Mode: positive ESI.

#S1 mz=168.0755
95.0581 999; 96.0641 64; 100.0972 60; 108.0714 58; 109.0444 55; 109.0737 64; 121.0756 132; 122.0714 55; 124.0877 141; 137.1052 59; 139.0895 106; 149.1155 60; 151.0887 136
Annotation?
Ion formula C7H10N3O2+; adduct and structure open. This scan alone may not settle the call. Some main peaks are unassigned, so the spectrum may be mixed. It comes off at 0.2 min.

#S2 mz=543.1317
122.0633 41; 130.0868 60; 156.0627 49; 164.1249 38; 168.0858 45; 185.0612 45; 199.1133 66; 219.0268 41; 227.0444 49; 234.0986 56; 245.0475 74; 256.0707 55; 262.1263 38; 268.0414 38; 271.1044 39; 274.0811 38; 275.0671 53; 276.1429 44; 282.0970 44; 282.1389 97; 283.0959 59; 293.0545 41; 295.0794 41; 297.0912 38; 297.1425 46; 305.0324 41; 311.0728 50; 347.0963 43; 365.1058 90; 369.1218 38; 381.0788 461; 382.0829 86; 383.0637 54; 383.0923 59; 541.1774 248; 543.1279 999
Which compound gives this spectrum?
Precursor loses C6H10O5 to 381.0788. Fragments with one fitting formula: 130.0868 C6H12NO2+. It comes off at 0.3 min.

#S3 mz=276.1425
97.0282 216 = C5H5O2+; 112.0394 207 = C5H6NO2+; 112.0765 80 = C6H10NO+; 116.0539 90; 118.0856 270 = C5H12NO2+; 121.0616 104; 127.0391 123 = C6H7O3+; 128.1066 170 = C7H14NO+; 130.0490 237 = C5H8NO3+; 132.1022 111 = C6H14NO2+; 138.0584 101; 140.0717 103; 152.0772 84; 154.0461 118; 158.0945 109 = C11H12N+; 161.0696 186; 168.1049 92; 183.0931 103; 196.0979 93; 197.0854 126; 198.1039 123; 210.1111 87 = C11H16NO3+; 212.0952 112; 212.1283 331 = C11H18NO3+; 214.1115 312; 216.1239 229; 227.0977 96; 230.1381 999 = C11H20NO4+; 231.1446 174; 232.1155 175 = C10H18NO5+; 242.0972 245; 244.1145 103 = C11H18NO5+; 258.1337 275 = C12H20NO5+; 259.1382 81; 260.1129 196 = C11H18NO6+; 276.1384 90
Best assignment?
Ion formula probably C12H22NO6+. This scan alone may not settle the call. It comes off at 0.3 min.

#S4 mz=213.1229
109.0740 37; 110.0699 999; 111.0720 77; 116.0689 49 = C5H10NO2+; 121.0355 96; 121.0755 266 = C7H9N2+; 122.0818 139 = C4H12NO3+; 123.0904 116 = C7H11N2+; 124.0648 52; 125.0701 182 = C6H9N2O+; 135.0517 71; 135.0899 524 = C8H11N2+; 136.0562 41; 136.0984 119; 137.1055 75 = C8H13N2+; 148.0814 34; 149.1054 145 = C9H13N2+; 151.0872 89; 152.0807 86; 153.0660 71 = C7H9N2O2+; 154.0637 37; 159.0981 36; 165.1002 160 = C9H13N2O+; 167.1220 33; 169.1315 61 = C9H17N2O+; 170.0906 114; 171.0970 34; 177.1006 294 = C10H13N2O+; 179.1115 62; 195.0788 76; 195.1115 185 = C10H15N2O2+; 196.0608 34; 196.1162 49; 197.1291 55; 211.1423 44; 213.1236 475 = C10H17N2O3+ precursor
Annotation?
Ion formula probably C10H17N2O3+. It comes off at 0.4 min.

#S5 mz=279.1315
99.0476 56; 103.0546 48 = C8H7+; 110.0569 51; 114.0463 51; 114.0911 88 = C6H12NO+; 116.0687 263 = C5H10NO2+; 119.0447 208 = C3H7N2O3+; 120.0501 58; 120.0777 111; 121.0625 148 = C8H9O+; 126.0927 69; 130.0523 60; 130.0850 61 = C6H12NO2+; 136.0752 999 = C8H10NO+; 137.0790 180; 142.0858 57 = C7H12NO2+; 143.0556 53; 149.0189 94; 150.0827 100; 151.1189 74; 161.0718 71; 169.1308 58; 180.0961 89; 198.1142 269; 199.1157 65; 214.1062 74 = C10H16NO4+; 215.1097 61; 216.1245 822; 217.1253 107; 218.0625 53; 234.1333 62; 242.1016 69; 244.1171 184; 260.1176 51; 262.1044 52 = C14H16NO4+; 262.1310 206
Identity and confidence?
Likely tyrosyl-proline, NC(Cc1ccc(O)cc1)C(=O)N1CCCC1C(=O)O or a close isomer (C14H18N2O4, [M+H]+). This scan alone may not settle the call. It comes off at 0.7 min.
Chance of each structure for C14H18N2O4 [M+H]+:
tyrosyl-proline, NC(Cc1ccc(O)cc1)C(=O)N1CCCC1C(=O)O 75%
not listed 25%

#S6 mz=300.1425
95.0546 42; 103.0505 117; 109.0377 37; 114.0582 37; 121.0632 999 = C8H9O+; 122.0635 75; 139.1212 42; 142.0879 54; 144.0612 73; 150.0946 43; 153.1012 40; 155.0922 50; 156.0996 36; 162.0763 91 = C6H12NO4+; 169.0929 46; 177.1380 35; 179.1159 49; 180.1095 34; 181.0827 60; 181.1364 46; 207.1264 45; 211.1062 35; 211.1507 46; 223.1345 61; 223.1483 79; 225.1257 42; 227.1353 36; 235.1483 35; 237.1184 41; 238.0956 49; 254.1990 38; 264.0844 38; 264.1144 56; 282.1339 265 = C14H20NO5+; 283.1405 106; 283.1754 49
Identity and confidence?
Ion formula probably C14H22NO6+. This scan alone may not settle the call. It comes off at 0.8 min.
Chance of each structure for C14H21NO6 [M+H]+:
O=CC(NCCc1ccccc1O)C(O)C(O)C(O)CO 10%
not listed 90%

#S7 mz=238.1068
103.0517 65; 105.0689 239 = C8H9+; 106.0732 44; 107.0481 42 = C7H7O+; 109.0739 27; 115.0550 45 = C9H7+; 117.0578 174; 118.0642 72 = C8H8N+; 119.0752 82; 120.0655 28; 120.0813 46 = C8H10N+; 121.0608 49; 123.0525 35; 123.0933 28; 130.0618 189; 132.0801 999 = C9H10N+; 133.0503 45; 133.0827 124; 147.0935 74; 148.0989 31; 149.1002 31; 161.0488 62; 161.1017 48; 162.1160 35; 163.1192 41; 178.0427 35; 179.1202 46; 189.1012 27; 191.0585 40; 192.1017 448 = C11H14NO2+; 193.0998 49; 194.1148 34; 197.1287 80; 207.0644 36; 207.1105 171; 221.1280 27
What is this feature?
Tentatively 2-[(2-methoxyacetyl)amino]-3-phenylpropanoic acid, COCC(=O)NC(Cc1ccccc1)C(=O)O or a related isomer (C12H15NO4, [M+H]+). It comes off at 0.8 min.
Chance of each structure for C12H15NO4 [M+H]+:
2-[(2-methoxyacetyl)amino]-3-phenylpropanoic acid, COCC(=O)NC(Cc1ccccc1)C(=O)O 34%
N-lactoyl-phenylalanine, CC(O)C(=O)NC(Cc1ccccc1)C(=O)O 5%
not listed 61%

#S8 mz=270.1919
97.0263 46; 98.0590 155 = C5H8NO+; 112.0870 49 = C5H10N3+; 113.1020 51; 114.0418 48; 116.0651 51; 121.0661 68; 126.0699 46; 129.0545 94; 138.1240 127; 139.0842 103; 141.1015 112 = C7H13N2O+; 146.0970 47 = C10H12N+; 148.1168 46; 152.0591 60; 161.0439 130; 161.0756 60; 166.1165 101; 171.0277 51; 178.0379 52; 183.1473 599 = C10H19N2O+; 184.1487 57; 192.1055 52; 211.0925 55; 211.1429 999 = C11H19N2O2+; 212.1030 71; 212.1420 189; 225.1243 47; 225.1702 60 = C11H21N4O+; 236.1477 51 = C11H18N5O+; 237.1236 60; 240.0718 48; 251.1422 70; 253.1276 78; 253.1605 110; 254.1202 48
Identity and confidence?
Ion formula probably C12H24N5O2+. It comes off at 0.9 min.
Chance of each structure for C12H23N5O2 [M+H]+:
cyclo(L-Leu-Arg), CC(C)CC1NC(=O)C(CCCNC(=N)N)NC1=O 39%
not listed 61%

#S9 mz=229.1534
98.0571 48; 99.0381 66; 103.0552 49; 116.0685 999 = C5H10NO2+; 117.0769 108; 121.0472 50; 121.0649 48 = C8H9O+; 125.0647 50; 129.0595 55; 138.0884 92; 141.0984 64; 142.0858 67 = C7H12NO2+; 149.1096 62; 152.1254 64; 158.9609 53; 170.0647 49; 176.0894 51; 181.1042 62; 183.1083 146; 186.0878 80; 195.1162 120; 196.0958 76; 200.0769 54; 211.0970 63; 211.1187 82; 229.1551 86 = C11H21N2O3+ precursor
What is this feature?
C11H21N2O3+; most likely C11H20N2O3 as [M+H]+. No structure assigned. It comes off at 0.9 min.

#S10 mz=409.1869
101.0257 36; 110.0596 64 = C6H8NO+; 116.9657 36; 120.0806 58 = C8H10N+; 121.0596 175 = C3H9N2O3+; 122.0659 44; 132.0806 53 = C9H10N+; 144.0770 96; 146.0590 189 = C9H8NO+; 147.0613 81; 159.0891 50 = C10H11N2+; 163.1162 40; 170.0590 104 = C11H8NO+; 188.0690 999 = C11H10NO2+; 189.0763 140 = C9H9N4O+; 190.0762 54; 192.0881 45; 205.0942 87 = C11H13N2O2+; 207.1412 45; 211.0953 113; 211.1165 97 = C9H15N4O2+; 213.1206 43 = C10H17N2O3+; 217.0919 114 = C7H13N4O4+; 222.0762 37; 228.0871 36; 247.0871 43 = C16H11N2O+; 251.1016 37; 253.1187 202; 254.1255 50 = C15H16N3O+; 261.1041 44; 271.1255 142; 279.1354 37; 289.1444 50 = C18H17N4+; 292.1694 39; 327.0733 49; 407.1977 36
Best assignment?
Ion formula probably C22H25N4O4+. It comes off at 1.0 min.

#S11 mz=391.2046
98.0651 51; 114.0541 36; 116.0690 72 = C5H10NO2+; 128.1053 31; 138.0474 31; 150.0945 40; 151.0894 24; 161.0602 42 = C10H9O2+; 164.1072 181 = C10H14NO+; 170.0739 62; 170.1165 35; 180.1048 28; 194.0808 34; 194.1159 88 = C11H16NO2+; 196.1348 24; 200.1253 27; 210.1114 45 = C11H16NO3+; 212.1280 171 = C11H18NO3+; 214.1038 55 = C10H16NO4+; 216.1180 25; 229.1541 101 = C11H21N2O3+; 230.1385 999 = C11H20NO4+; 231.1412 99; 232.1414 41; 242.0925 46; 248.1454 75 = C11H22NO5+; 255.1265 23; 307.1106 42 = C11H19N2O8+; 307.1639 269 = C16H23N2O4+; 308.1690 49; 309.1867 24; 355.1801 141; 356.1740 28; 373.1792 26; 373.2044 28; 389.1883 30
What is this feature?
C17H31N2O8+; most likely C17H30N2O8 as [M+H]+. No structure assigned. It comes off at 1.3 min.
Chance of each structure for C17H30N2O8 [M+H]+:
CC(C)CC(NCC(=O)C(O)C(O)C(O)CO)C(=O)N1CCCC1C(=O)O (in silico) 17%
CCC(C)C(NCC(=O)C(O)C(O)C(O)CO)C(=O)N1CCCC1C(=O)O (in silico) 3%
not listed 80%

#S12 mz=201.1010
106.0643 19 = C7H8N+; 112.0690 13; 119.0298 18; 119.0492 33 = C8H7O+; 120.0432 15 = C7H6NO+; 121.0336 24; 121.0649 60 = C8H9O+; 126.0868 16; 133.0450 17; 134.0586 46 = C8H8NO+; 135.0648 14; 135.0932 14; 146.0574 36; 150.0578 17; 153.1427 22; 154.0682 14; 154.1451 26; 158.0901 17; 160.0633 50; 162.0636 14; 168.0672 14; 173.0705 337 = C10H9N2O+; 173.1118 19; 174.0740 39; 174.1017 21; 183.0667 26; 186.0802 13; 201.1012 999 = C12H13N2O+ precursor
Identity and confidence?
Ion formula probably C12H13N2O+. It comes off at 1.3 min.

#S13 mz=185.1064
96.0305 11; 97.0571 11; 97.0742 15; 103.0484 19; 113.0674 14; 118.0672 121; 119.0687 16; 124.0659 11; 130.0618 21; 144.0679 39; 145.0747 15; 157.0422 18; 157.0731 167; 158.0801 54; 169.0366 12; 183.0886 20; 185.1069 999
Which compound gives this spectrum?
Ion formula C12H13N2+; adduct and structure open. This scan alone may not settle the call. It comes off at 1.8 min.

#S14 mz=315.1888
134.0739 82; 139.0796 86; 149.0613 113; 150.0736 61 = C5H12NO4+; 151.0870 59 = C8H11N2O+; 175.0898 58; 177.1414 146; 195.1355 78 = C12H19O2+; 211.0882 59; 215.0612 61; 219.1476 510 = C13H19N2O+; 220.1522 93; 221.1618 65 = C13H21N2O+; 223.1431 94 = C12H19N2O2+; 225.1184 65; 233.1664 71; 235.1492 65; 237.1277 97; 237.1599 501 = C13H21N2O2+; 238.1660 73; 239.1591 76 = C9H23N2O5+; 249.1227 61 = C13H17N2O3+; 249.1606 196; 253.1549 65 = C13H21N2O3+; 261.1626 246; 262.1577 72; 265.1051 58; 265.1536 92 = C14H21N2O3+; 267.1693 92 = C14H23N2O3+; 273.1504 60; 279.1687 367 = C15H23N2O3+; 280.1735 90; 297.1770 266 = C15H25N2O4+; 298.1850 100; 313.2172 61; 315.1908 999 = C15H27N2O5+ precursor
Which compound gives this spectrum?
C15H27N2O5+; most likely C15H26N2O5 as [M+H]+. No structure assigned. It comes off at 2.2 min.

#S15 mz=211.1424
95.0572 26; 97.0753 721 = C5H9N2+; 97.9955 28; 103.0538 53 = C8H7+; 105.0295 27; 107.0675 24; 108.0434 24; 109.0729 93; 110.0683 28; 115.0471 28; 120.0553 23; 120.0830 79; 121.0695 33; 121.0998 25; 123.0902 44 = C7H11N2+; 131.0856 48 = C10H11+; 135.0468 26; 137.0725 42; 137.0999 35; 138.0082 26; 138.0621 26; 149.0659 27; 150.0507 26; 151.0484 25; 151.1229 47 = C9H15N2+; 155.0792 40 = C7H11N2O2+; 156.0887 33; 163.1231 64 = C10H15N2+; 165.1441 58; 166.0671 23; 175.1266 23; 178.1319 40; 179.1207 29; 196.0757 22; 209.1225 48; 211.1428 999 = C11H19N2O2+ precursor
Identity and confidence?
Ion formula probably C11H19N2O2+. It comes off at 2.5 min.

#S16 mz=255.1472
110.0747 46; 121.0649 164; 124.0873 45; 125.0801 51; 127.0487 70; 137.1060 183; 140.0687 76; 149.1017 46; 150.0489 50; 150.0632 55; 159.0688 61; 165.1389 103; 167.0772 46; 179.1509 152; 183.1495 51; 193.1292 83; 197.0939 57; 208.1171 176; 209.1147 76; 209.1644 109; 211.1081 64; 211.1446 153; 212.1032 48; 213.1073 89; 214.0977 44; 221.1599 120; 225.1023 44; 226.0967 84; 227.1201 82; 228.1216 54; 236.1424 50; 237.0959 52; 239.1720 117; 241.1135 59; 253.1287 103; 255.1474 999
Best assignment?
Ion formula probably C16H19N2O+. This scan alone may not settle the call. It comes off at 2.7 min.

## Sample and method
Source given for the study: animalia
Acquired on: maXis
Preparation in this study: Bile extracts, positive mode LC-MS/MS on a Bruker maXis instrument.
Material: bile
Method: positive mode LC-MS/MS, maXis
Data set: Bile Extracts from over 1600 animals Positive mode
Tags: Bile Acids, Animals, Bile Salts
Repository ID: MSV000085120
